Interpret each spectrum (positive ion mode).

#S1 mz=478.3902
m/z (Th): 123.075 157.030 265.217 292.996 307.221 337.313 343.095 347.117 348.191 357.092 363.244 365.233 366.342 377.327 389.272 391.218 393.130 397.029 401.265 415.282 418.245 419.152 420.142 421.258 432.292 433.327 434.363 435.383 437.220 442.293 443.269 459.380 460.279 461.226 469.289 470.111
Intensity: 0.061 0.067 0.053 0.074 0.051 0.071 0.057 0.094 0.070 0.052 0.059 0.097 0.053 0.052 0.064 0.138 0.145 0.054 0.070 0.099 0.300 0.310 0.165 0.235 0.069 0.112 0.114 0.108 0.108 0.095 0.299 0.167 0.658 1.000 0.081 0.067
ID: Best ion formula, uncertain: C29H52NO4+. RT = 1886 s

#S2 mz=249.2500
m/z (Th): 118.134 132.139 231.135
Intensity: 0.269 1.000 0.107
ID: No confident match or formula. RT = 1897 s

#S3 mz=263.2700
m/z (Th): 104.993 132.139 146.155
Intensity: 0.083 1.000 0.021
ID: Best ion formula, uncertain: C14H35N2O2+. (p = 0.74). RT = 1908 s.
Peak assignments: 132.139 = C7H18NO+

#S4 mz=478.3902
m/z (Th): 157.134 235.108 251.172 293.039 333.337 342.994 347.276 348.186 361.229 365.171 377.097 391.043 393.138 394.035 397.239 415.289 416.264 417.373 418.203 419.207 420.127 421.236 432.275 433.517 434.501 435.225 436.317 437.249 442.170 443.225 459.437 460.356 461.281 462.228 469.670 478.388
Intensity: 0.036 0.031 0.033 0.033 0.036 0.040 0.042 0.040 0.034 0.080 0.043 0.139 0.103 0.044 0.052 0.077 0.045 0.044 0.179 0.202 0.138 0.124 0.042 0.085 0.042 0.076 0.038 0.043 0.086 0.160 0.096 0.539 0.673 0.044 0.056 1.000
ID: Best ion formula, uncertain: C29H52NO4+. This scan alone may not settle the call. RT = 1895 s

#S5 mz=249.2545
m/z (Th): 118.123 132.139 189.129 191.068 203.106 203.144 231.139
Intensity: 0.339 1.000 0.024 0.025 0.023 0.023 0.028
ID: Small ions: 132.139 C7H18NO+, 118.123 C6H16NO+. RT = 1906 s

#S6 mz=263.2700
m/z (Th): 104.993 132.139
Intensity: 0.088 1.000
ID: Best ion formula, uncertain: C14H35N2O2+. (p = 0.74). RT = 1883 s.
Peak assignments: 132.139 = C7H18NO+

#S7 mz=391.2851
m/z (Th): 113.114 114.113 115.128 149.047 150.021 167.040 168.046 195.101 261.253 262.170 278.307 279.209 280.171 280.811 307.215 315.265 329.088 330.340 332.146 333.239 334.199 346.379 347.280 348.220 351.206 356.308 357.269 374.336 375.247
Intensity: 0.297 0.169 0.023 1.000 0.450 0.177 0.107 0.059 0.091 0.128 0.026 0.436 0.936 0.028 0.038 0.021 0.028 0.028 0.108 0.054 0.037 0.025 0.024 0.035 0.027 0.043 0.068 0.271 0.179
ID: Composition C24H39O4+; not identified further. This scan alone may not settle the call. Some main peaks are unassigned, so the spectrum may be mixed. RT = 1902 s

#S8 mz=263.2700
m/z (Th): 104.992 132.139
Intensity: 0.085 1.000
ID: Best ion formula, uncertain: C14H35N2O2+. (p = 0.74). RT = 1891 s.
Peak assignments: 132.139 = C7H18NO+

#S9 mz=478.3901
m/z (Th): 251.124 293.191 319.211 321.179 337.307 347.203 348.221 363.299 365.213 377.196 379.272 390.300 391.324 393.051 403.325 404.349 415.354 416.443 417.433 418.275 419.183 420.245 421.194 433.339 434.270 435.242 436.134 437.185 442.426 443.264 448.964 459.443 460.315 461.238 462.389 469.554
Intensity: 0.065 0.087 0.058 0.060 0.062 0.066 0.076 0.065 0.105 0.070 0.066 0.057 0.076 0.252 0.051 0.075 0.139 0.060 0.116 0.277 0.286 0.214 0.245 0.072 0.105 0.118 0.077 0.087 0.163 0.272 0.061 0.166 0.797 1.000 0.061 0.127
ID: Best ion formula, uncertain: C29H52NO4+. RT = 1922 s

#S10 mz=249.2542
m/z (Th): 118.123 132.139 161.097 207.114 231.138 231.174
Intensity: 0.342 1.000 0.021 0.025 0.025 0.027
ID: Small ions: 132.139 C7H18NO+, 118.123 C6H16NO+. RT = 1887 s

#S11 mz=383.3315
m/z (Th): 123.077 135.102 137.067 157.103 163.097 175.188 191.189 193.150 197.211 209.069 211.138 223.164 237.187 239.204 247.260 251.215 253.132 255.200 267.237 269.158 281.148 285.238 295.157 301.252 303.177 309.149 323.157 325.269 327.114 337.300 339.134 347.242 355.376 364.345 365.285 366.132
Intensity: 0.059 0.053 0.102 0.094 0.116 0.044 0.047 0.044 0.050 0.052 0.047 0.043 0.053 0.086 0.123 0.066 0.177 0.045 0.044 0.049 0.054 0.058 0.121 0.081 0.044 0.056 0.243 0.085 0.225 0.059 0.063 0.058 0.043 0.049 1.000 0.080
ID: Small ions: 163.097 C7H15O4+, 135.102 C6H15O3+. RT = 1921 s

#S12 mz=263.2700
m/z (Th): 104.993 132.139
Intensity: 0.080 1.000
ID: Best ion formula, uncertain: C14H35N2O2+. (p = 0.74). RT = 1917 s.
Peak assignments: 132.139 = C7H18NO+

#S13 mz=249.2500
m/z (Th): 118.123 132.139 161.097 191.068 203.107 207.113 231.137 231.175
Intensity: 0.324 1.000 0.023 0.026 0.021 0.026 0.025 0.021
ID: No annotation. RT = 1896 s

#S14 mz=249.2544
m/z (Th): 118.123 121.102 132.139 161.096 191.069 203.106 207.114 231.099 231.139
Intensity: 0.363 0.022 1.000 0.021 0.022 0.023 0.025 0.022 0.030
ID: Small ions: 132.139 C7H18NO+, 118.123 C6H16NO+. RT = 1911 s

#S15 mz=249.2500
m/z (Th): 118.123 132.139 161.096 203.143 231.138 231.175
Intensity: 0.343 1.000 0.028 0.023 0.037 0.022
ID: No annotation. RT = 1922 s

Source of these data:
Source: Homo sapiens
Mass spectrometer: LTQ Velos ETD
Method: LC-MS/MS lipidomics positive mode
Material: blood plasma
Clinical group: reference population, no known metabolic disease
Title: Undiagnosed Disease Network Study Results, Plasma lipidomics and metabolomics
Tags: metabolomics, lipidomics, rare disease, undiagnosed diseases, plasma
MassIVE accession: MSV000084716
